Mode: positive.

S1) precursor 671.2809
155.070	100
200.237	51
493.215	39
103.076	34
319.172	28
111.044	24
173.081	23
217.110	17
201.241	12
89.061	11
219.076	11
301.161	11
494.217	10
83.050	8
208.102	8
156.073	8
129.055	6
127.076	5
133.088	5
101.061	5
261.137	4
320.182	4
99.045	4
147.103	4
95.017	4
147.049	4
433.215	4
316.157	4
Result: C30H48NaO15+; most likely C30H48O15 as [M+Na]+. No structure assigned. Likely class: Carboxylic acids and derivatives. Another ion of the same compound would help confirm this. RT 6.1 min.

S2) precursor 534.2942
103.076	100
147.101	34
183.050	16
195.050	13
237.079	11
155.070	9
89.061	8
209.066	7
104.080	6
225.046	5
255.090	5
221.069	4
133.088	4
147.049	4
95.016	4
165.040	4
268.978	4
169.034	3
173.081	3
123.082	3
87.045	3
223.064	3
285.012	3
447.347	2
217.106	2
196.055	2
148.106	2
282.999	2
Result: Tentative composition C22H48NO11S+. This scan alone may not settle the call. RT 6.1 min.

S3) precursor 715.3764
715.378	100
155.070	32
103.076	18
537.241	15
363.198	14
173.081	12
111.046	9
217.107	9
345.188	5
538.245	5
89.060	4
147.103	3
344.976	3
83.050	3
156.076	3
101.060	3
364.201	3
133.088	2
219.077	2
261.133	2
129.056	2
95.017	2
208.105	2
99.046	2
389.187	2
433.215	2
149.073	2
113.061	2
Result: Small ions: 89.060 C4H9O2+. Ranked ion formulas (unconfirmed): C32H59O17+ (94% of fragment height). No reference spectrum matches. RT 6.1 min.

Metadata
Organism: Homo sapiens
Mass spectrometer: Q Exactive
Preparation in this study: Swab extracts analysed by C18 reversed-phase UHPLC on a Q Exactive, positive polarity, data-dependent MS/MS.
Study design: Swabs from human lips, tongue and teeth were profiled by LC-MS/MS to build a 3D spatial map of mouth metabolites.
Method: C18 RP-UHPLC, Q Exactive, positive mode
Material: mouth swab
Title: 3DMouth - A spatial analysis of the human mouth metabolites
